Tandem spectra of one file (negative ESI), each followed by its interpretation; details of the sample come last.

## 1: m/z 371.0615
{mz=57.0345, i=68, annotation=C3H5O-; mz=59.0137, i=80, annotation=C2H3O2-; mz=71.0137, i=95, annotation=C3H3O2-; mz=85.0293, i=602, annotation=C4H5O2-; mz=89.0244, i=43, annotation=C3H5O3-; mz=111.0085, i=36; mz=123.0447, i=70, annotation=C7H7O2-; mz=129.0192, i=49, annotation=C5H5O4-; mz=133.0139, i=50, annotation=C4H5O5-; mz=147.0295, i=41, annotation=C5H7O5-; mz=165.0551, i=80, annotation=C9H9O3-; mz=167.0345, i=46, annotation=C8H7O4-; mz=191.0192, i=250, annotation=C6H7O7-; mz=209.0299, i=1000, annotation=C6H9O8-}
Tentatively 2-O-caffeoylglucaric acid, O=C(C=Cc1ccc(O)c(O)c1)OC(C(=O)O)C(O)C(O)C(O)C(=O)O (C15H16O11, [M-H]-). Likely class: Organooxygen compounds. Confidence 0.66.
Possible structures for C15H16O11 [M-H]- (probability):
  2-O-caffeoylglucaric acid, O=C(C=Cc1ccc(O)c(O)c1)OC(C(=O)O)C(O)C(O)C(O)C(=O)O: 66%
  O=C(C=Cc1ccc(O)c(O)c1)OC(=O)C(O)C(O)C(O)C(O)C(=O)O: 7%
  something else: 27%

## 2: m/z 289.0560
{mz=69.0346, i=1000, annotation=C4H5O-; mz=73.0294, i=79, annotation=C3H5O2-; mz=97.0296, i=206, annotation=C5H5O2-; mz=99.0088, i=244, annotation=C4H3O3-; mz=99.9257, i=143; mz=103.0399, i=65, annotation=C4H7O3-; mz=115.9206, i=304; mz=116.9285, i=471; mz=120.9962, i=125; mz=123.0321, i=60; mz=124.0401, i=75; mz=141.0188, i=115, annotation=C6H5O4-; mz=185.0090, i=494, annotation=C7H5O6-; mz=289.0571, i=100, annotation=C11H13O9- (precursor)}
Tentative composition C11H13O9-. Confidence 0.59.

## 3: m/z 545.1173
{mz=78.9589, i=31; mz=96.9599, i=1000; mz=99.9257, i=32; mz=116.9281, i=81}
Likely inorganic or metal-containing ion. Confidence 0.80.

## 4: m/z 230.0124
{mz=72.0454, i=353; mz=73.0115, i=67, annotation=C3H5S-; mz=82.0298, i=272, annotation=C4H4NO-; mz=96.0455, i=274, annotation=C5H6NO-; mz=100.0404, i=162, annotation=C4H6NO2-; mz=108.0456, i=260, annotation=C6H6NO-; mz=114.0018, i=813, annotation=C4H4NOS-; mz=115.9209, i=82; mz=116.9286, i=120; mz=142.0330, i=1000, annotation=C6H8NOS-; mz=184.0979, i=95; mz=186.0227, i=339, annotation=C7H8NO3S-; mz=186.1132, i=186; mz=230.0120, i=701, annotation=C8H8NO5S- (precursor)}
Tentatively O=C(O)C1CSC2(C(=O)O)CCC(=O)N12 (C8H9NO5S, [M-H]-). Likely class: Carboxylic acids and derivatives. Confidence 0.51.
Possible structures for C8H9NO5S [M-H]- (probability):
  O=C(O)C1CSC2(C(=O)O)CCC(=O)N12: 51%
  something else: 49%

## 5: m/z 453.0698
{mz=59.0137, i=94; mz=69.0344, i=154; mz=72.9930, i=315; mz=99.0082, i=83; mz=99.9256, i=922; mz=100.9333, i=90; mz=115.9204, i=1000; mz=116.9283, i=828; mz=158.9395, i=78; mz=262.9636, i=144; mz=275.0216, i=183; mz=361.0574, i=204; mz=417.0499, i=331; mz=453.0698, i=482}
Mass differences fit 2 H2O to 417.0499. Fragments with one fitting formula: 99.0082 C4H3O3-, 72.9930 C2HO3-, 69.0344 C4H5O-, 59.0137 C2H3O2-. No confident formula. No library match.

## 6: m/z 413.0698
{mz=59.0139, i=57, annotation=C2H3O2-; mz=71.0138, i=79, annotation=C3H3O2-; mz=83.0137, i=334, annotation=C4H3O2-; mz=99.0084, i=423, annotation=C4H3O3-; mz=109.0296, i=107, annotation=C6H5O2-; mz=116.9284, i=81; mz=123.0088, i=66; mz=139.0390, i=52, annotation=C7H7O3-; mz=151.0397, i=1000, annotation=C8H7O3-; mz=261.0615, i=92, annotation=C10H13O8-; mz=345.0823, i=458, annotation=C14H17O10-; mz=365.0635, i=58; mz=367.0645, i=271, annotation=C14H16NaO10-; mz=411.0545, i=62}
Tentative composition C15H18NaO12-. This ion alone may not settle the call. Confidence 0.79.

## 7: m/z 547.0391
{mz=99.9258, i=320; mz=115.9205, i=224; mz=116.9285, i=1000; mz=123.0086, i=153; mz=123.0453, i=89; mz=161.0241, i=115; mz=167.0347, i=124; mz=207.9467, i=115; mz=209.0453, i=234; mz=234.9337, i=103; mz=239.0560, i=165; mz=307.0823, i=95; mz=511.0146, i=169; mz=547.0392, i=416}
Fragments with one fitting formula: 123.0453 C7H7O2-. No confident formula. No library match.

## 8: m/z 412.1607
{mz=99.9257, i=91; mz=115.9205, i=135; mz=116.9284, i=285; mz=117.9284, i=38; mz=121.0294, i=33; mz=135.0449, i=661, annotation=C8H7O2-; mz=199.0733, i=38; mz=206.1192, i=57, annotation=C12H16NO2-; mz=250.1083, i=1000, annotation=C13H16NO4-; mz=251.1125, i=46}
Tentative composition C19H26NO9-. Confidence 0.69.

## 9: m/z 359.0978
{mz=59.0138, i=995, annotation=C2H3O2-; mz=71.0138, i=514, annotation=C3H3O2-; mz=85.0295, i=183, annotation=C4H5O2-; mz=89.0244, i=456, annotation=C3H5O3-; mz=101.0243, i=276, annotation=C4H5O3-; mz=113.0244, i=209, annotation=C5H5O3-; mz=119.0348, i=149, annotation=C4H7O4-; mz=138.0321, i=123, annotation=C7H6O3-•; mz=153.0555, i=153, annotation=C8H9O3-; mz=182.0218, i=170, annotation=C8H6O5-•; mz=197.0453, i=802, annotation=C9H9O5-; mz=211.0609, i=120, annotation=C10H11O5-; mz=239.0560, i=384, annotation=C11H11O6-; mz=359.0978, i=1000, annotation=C15H19O10- (precursor)}
Tentatively COc1cc(C(=O)OCC2OC(O)C(O)C(O)C2O)cc(OC)c1O or a related isomer (C15H20O10, [M-H]-). Likely class: Tannins. Confidence 0.64.
Possible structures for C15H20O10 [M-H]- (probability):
  COc1cc(C(=O)OCC2OC(O)C(O)C(O)C2O)cc(OC)c1O: 64%
  something else: 36%

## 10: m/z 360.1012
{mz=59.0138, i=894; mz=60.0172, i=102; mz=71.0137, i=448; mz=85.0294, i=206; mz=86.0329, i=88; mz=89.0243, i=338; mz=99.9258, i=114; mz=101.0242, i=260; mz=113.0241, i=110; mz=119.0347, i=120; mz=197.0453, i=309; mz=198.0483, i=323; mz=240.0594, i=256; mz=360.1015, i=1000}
Tentatively COc1cc(C(=O)OCC2OC(O)C(O)C(O)C2O)cc(OC)c1O or a related isomer (C15H20O10, [M-H]-). What was isolated is the M+1 isotope of that ion. Confidence 0.58.

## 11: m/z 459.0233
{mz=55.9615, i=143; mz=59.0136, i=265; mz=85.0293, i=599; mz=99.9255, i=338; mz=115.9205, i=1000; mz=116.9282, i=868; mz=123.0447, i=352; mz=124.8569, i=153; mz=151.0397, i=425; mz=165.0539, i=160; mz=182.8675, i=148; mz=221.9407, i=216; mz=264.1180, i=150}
Fragments with one fitting formula: 123.0447 C7H7O2-, 85.0293 C4H5O2-, 59.0136 C2H3O2-. No confident formula. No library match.

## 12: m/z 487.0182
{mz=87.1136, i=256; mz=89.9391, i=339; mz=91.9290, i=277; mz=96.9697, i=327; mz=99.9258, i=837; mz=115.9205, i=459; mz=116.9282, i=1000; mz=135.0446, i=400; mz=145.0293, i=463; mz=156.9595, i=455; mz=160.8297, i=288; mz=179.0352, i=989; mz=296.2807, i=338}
Likely inorganic or metal-containing ion. Confidence 0.65.

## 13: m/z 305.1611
{mz=134.0372, i=648, annotation=C8H6O2-•; mz=135.0453, i=319, annotation=C8H7O2-; mz=148.0528, i=215, annotation=C9H8O2-•; mz=149.0607, i=1000, annotation=C9H9O2- from *C=Cc1ccc(O)c(OC)c1; mz=161.0605, i=136, annotation=C10H9O2-; mz=176.0352, i=77, annotation=C9H6NO3-; mz=190.0509, i=108, annotation=C10H8NO3- from *NC(=O)C=Cc1ccc(O)c(OC)c1; mz=204.0665, i=236, annotation=C11H10NO3- from *CNC(=O)C=Cc1ccc(O)c(OC)c1; mz=247.1081, i=155, annotation=C13H15N2O3-; mz=263.1396, i=166, annotation=C14H19N2O3-; mz=272.1037, i=163; mz=289.1303, i=252, annotation=C14H17N4O3-; mz=290.1374, i=274, annotation=C14H18N4O3-•; mz=305.1614, i=853, annotation=C15H21N4O3- (precursor)}
Likely Feruloyl agmatine, COc1cc(C=CC(=O)NCCCCNC(=N)N)ccc1O (C15H22N4O3, [M-H]-). Likely class: Cinnamic acids and derivatives. Confidence 0.78.
Possible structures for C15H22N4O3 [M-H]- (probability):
  Feruloyl agmatine, COc1cc(C=CC(=O)NCCCCNC(=N)N)ccc1O: 78%
  something else: 22%

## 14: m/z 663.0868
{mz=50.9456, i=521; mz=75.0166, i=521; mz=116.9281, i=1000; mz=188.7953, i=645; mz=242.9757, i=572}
Likely inorganic or metal-containing ion. Confidence 0.65.

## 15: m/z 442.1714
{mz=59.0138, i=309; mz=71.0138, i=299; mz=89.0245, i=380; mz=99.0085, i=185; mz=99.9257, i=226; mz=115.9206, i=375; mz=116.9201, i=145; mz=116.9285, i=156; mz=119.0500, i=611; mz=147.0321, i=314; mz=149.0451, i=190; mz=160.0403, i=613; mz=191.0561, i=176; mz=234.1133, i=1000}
Formula candidates: C20H28NO10- (78% of fragment height). If right, neutral C20H29NO10, [M-H]-. Assuming C20H28NO10-: assigned ions: 234.1133 C13H16NO3-, 191.0561 C7H11O6-, 160.0403 C9H6NO2-, 149.0451 C5H9O5-, 119.0500 C8H7O-, 99.0085 C4H3O3-, 89.0245 C3H5O3-, 71.0138 C3H3O2-, 59.0138 C2H3O2-. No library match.

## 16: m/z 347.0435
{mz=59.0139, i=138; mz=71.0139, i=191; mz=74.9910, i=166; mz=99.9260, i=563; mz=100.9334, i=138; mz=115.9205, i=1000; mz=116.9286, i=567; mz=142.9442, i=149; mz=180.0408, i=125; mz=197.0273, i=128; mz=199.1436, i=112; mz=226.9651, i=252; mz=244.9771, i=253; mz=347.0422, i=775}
Fragments with one fitting formula: 71.0139 C3H3O2-, 59.0139 C2H3O2-. No confident formula. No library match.

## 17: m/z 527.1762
{mz=59.0137, i=571, annotation=C2H3O2-; mz=71.0138, i=803, annotation=C3H3O2-; mz=85.0291, i=407, annotation=C4H5O2-; mz=89.0241, i=514, annotation=C3H5O3-; mz=96.9599, i=454; mz=113.0241, i=1000, annotation=C5H5O3-; mz=116.9281, i=703; mz=123.0449, i=608, annotation=C7H7O2-; mz=135.0450, i=374, annotation=C8H7O2-; mz=150.0322, i=401, annotation=C8H6O3-•; mz=151.0398, i=976, annotation=C8H7O3-; mz=161.0443, i=410, annotation=C6H9O5-; mz=366.8750, i=327; mz=459.1469, i=952}
Tentative composition C24H31O13-. Confidence 0.83.

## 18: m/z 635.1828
{mz=59.0139, i=51, annotation=C2H3O2-; mz=71.0138, i=56, annotation=C3H3O2-; mz=89.0244, i=109, annotation=C3H5O3-; mz=133.0291, i=216, annotation=C8H5O2-; mz=134.0371, i=87; mz=135.0450, i=1000, annotation=C8H7O2-; mz=136.0489, i=54; mz=161.0240, i=642, annotation=C9H5O3-; mz=179.0352, i=559, annotation=C9H7O4-; mz=216.8792, i=84; mz=216.9038, i=67; mz=294.9328, i=40; mz=363.7228, i=52; mz=635.1849, i=183, annotation=C26H35O18- (precursor)}
Tentative composition C26H35O18-. Confidence 0.51.

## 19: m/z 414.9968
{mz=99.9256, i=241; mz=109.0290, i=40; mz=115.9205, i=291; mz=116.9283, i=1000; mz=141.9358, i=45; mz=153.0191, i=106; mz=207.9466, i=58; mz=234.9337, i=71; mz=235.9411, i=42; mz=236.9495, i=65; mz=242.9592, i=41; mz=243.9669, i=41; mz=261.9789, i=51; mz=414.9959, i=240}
Likely inorganic or metal-containing ion. Confidence 0.65.

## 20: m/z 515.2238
{mz=59.0138, i=190, annotation=C2H3O2-; mz=71.0137, i=117, annotation=C3H3O2-; mz=85.0293, i=91, annotation=C4H5O2-; mz=93.0343, i=107, annotation=C6H5O-; mz=96.9597, i=119; mz=125.0714, i=131, annotation=C6H9N2O-; mz=127.0511, i=301, annotation=C5H7N2O2-; mz=128.0354, i=151, annotation=C5H6NO3-; mz=145.0617, i=622, annotation=C5H9N2O3-; mz=161.0241, i=250, annotation=C9H5O3-; mz=191.0557, i=479, annotation=C7H11O6-; mz=323.0769, i=239, annotation=C15H15O8-; mz=353.1089, i=128, annotation=C13H21O11-; mz=515.2232, i=1000, annotation=C23H35N2O11- (precursor)}
Tentative composition C23H35N2O11-. Confidence 0.53.

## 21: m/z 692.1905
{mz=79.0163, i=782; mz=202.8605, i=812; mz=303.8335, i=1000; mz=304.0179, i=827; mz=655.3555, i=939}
Composition C32H35O17-; not identified further. What was isolated is the M+1 isotope of that ion.

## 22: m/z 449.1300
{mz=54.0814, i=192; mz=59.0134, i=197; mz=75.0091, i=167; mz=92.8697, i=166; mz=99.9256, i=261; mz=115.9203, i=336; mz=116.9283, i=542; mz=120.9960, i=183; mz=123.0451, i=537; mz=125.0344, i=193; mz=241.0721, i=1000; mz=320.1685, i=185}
Fragments with one fitting formula: 123.0451 C7H7O2-, 75.0091 C2H3O3-, 59.0134 C2H3O2-. No confident formula. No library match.

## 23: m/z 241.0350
{mz=57.9518, i=120; mz=66.9866, i=125; mz=93.0343, i=169, annotation=C6H5O-; mz=96.9602, i=870; mz=135.0452, i=1000, annotation=C8H7O2-; mz=156.1340, i=145; mz=167.0345, i=181, annotation=C8H7O4-; mz=179.0338, i=452, annotation=C9H7O4-; mz=211.0615, i=124; mz=217.0454, i=470; mz=223.0244, i=510, annotation=C10H7O6-; mz=241.0333, i=176, annotation=C10H9O7- (precursor)}
Likely formula C10H10O7 ([M-H]-, ion C10H9O7-). Confidence 0.76.
Possible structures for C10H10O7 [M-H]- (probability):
  2-(2,3,4-trihydroxyphenyl)butanedioic acid, O=C(O)CC(C(=O)O)c1ccc(O)c(O)c1O: 14%
  O=C(O)Cc1cc(C(O)C(=O)O)c(O)cc1O: 6%
  something else: 80%

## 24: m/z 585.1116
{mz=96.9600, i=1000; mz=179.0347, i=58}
Likely inorganic or metal-containing ion. Confidence 0.65.

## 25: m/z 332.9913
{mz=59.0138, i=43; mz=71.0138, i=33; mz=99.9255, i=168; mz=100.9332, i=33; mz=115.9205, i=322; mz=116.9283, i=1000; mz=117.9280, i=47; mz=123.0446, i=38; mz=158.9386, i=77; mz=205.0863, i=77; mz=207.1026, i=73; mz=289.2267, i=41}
Likely inorganic or metal-containing ion. Confidence 0.65.

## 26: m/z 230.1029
{mz=72.0454, i=727, annotation=C3H6NO-; mz=82.0297, i=521, annotation=C4H4NO-; mz=96.0452, i=210, annotation=C5H6NO-; mz=98.0245, i=130, annotation=C4H4NO2-; mz=100.0401, i=371, annotation=C4H6NO2-; mz=108.0452, i=254, annotation=C6H6NO-; mz=114.0016, i=734; mz=115.9205, i=153; mz=116.9281, i=322; mz=142.0329, i=1000; mz=184.0974, i=217, annotation=C9H14NO3-; mz=186.0224, i=338; mz=186.1133, i=436, annotation=C9H16NO3-; mz=230.1028, i=590, annotation=C10H16NO5- (precursor)}
Tentative composition C10H16NO5-. Confidence 0.79.

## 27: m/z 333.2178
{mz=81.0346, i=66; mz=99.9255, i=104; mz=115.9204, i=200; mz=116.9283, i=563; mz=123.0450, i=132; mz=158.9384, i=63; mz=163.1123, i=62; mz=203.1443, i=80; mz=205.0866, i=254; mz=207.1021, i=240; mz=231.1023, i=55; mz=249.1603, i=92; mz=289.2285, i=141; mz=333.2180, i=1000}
Mass differences fit CO2 to 289.2285. Fragments with one fitting formula: 163.1123 C11H15O-, 123.0450 C7H7O2-, 81.0346 C5H5O-. No confident formula. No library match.

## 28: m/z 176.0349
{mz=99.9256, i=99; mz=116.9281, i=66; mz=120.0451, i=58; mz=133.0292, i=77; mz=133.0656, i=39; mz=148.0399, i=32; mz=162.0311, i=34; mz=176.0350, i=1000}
Likely formula C9H7NO3 ([M-H]-, ion C9H6NO3-).

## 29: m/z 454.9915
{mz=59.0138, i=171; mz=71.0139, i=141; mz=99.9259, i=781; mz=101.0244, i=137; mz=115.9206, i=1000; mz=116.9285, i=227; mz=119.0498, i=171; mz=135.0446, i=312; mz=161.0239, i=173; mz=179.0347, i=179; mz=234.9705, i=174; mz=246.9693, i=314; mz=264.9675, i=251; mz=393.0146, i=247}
Fragments with one fitting formula: 101.0244 C4H5O3-, 71.0139 C3H3O2-, 59.0138 C2H3O2-. No confident formula. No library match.
